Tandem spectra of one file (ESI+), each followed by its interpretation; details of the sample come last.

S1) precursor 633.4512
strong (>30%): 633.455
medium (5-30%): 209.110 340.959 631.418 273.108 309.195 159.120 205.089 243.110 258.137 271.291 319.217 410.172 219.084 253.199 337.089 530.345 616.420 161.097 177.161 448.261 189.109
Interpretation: Ion formula probably C32H66NaO10+. This ion alone may not settle the call. RT 7.3 min.

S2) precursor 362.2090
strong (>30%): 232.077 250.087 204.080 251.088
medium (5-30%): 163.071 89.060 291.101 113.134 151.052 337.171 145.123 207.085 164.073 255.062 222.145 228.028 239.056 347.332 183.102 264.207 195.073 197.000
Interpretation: [M+H]+ of C24H27NO2; best candidate, uncertain: Octocrylene, CCCCC(CC)COC(=O)C(C#N)=C(c1ccccc1)c1ccccc1. RT 7.3 min.
Assigned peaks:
113.134 C8H17+
145.123 C8H17O2+
204.080 C15H10N+
232.077 C16H10NO+
250.087 C16H12NO2+
Structure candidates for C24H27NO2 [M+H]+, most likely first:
Octocrylene, CCCCC(CC)COC(=O)C(C#N)=C(c1ccccc1)c1ccccc1 0.61
not listed 0.39

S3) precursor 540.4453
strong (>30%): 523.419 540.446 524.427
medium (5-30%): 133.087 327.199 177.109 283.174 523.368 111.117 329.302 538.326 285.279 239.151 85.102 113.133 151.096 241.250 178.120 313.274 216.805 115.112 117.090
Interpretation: [M+NH4]+ of C28H58O8; probably CCCCCCCCCCCCCCOCCOCCOCCOCCOCCOCCOCCO or a near isomer. RT 7.3 min.
Assigned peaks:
85.102 C6H13+
111.117 C8H15+
113.133 C8H17+
115.112 C7H15O+
117.090 C6H13O2+
151.096 C6H15O4+
239.151 C10H23O6+
241.250 C16H33O+
283.174 C12H27O7+
285.279 C18H37O2+
327.199 C14H31O8+
523.419 C28H59O8+ (loss of NH3)
540.446 precursor
Structure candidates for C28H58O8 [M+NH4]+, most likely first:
CCCCCCCCCCCCCCOCCOCCOCCOCCOCCOCCOCCO 0.71
not listed 0.29

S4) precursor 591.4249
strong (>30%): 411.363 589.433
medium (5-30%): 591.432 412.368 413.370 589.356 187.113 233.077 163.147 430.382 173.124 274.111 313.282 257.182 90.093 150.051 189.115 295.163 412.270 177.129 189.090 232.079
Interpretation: Ion formula probably C35H59O7+. RT 7.3 min.

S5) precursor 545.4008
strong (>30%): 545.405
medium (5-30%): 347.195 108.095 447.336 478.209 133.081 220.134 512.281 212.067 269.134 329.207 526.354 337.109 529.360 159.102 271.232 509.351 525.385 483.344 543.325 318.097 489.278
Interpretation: Ion formula probably C28H58NaO8+. This ion alone may not settle the call. RT 7.4 min.

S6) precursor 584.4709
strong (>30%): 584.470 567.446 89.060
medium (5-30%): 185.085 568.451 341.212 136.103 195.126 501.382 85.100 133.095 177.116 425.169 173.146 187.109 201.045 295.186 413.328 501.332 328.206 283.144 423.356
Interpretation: Ion formula probably C30H66NO9+. This scan alone may not settle the call. RT 7.3 min.

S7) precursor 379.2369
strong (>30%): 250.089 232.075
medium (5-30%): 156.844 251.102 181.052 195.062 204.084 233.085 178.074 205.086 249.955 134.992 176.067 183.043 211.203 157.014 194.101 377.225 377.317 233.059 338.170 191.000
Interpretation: [M+NH4]+ of C24H27NO2; probably Octocrylene, CCCCC(CC)COC(=O)C(C#N)=C(c1ccccc1)c1ccccc1 or a near isomer. Much of the strong signal is not assigned to this ion. RT 7.3 min.

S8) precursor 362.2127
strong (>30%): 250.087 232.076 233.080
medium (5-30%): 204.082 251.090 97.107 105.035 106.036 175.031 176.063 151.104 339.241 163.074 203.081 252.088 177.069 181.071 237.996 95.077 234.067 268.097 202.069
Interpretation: [M+H]+ of C24H27NO2; best candidate, uncertain: Octocrylene, CCCCC(CC)COC(=O)C(C#N)=C(c1ccccc1)c1ccccc1. RT 7.3 min.
Assigned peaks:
105.035 C7H5O+
163.074 C10H11O2+
177.069 C14H9+
204.082 C15H10N+
232.076 C16H10NO+
250.087 C16H12NO2+
Structure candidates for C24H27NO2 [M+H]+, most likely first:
Octocrylene, CCCCC(CC)COC(=O)C(C#N)=C(c1ccccc1)c1ccccc1 0.61
not listed 0.39

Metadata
Study organism: Homo sapiens
Mass spectrometer: maXis
Run details: time: Week 11; method: reverse phase C18, positive ESI, Maxis Impact II; material: shirt swab
Title: Lululemon clothes study
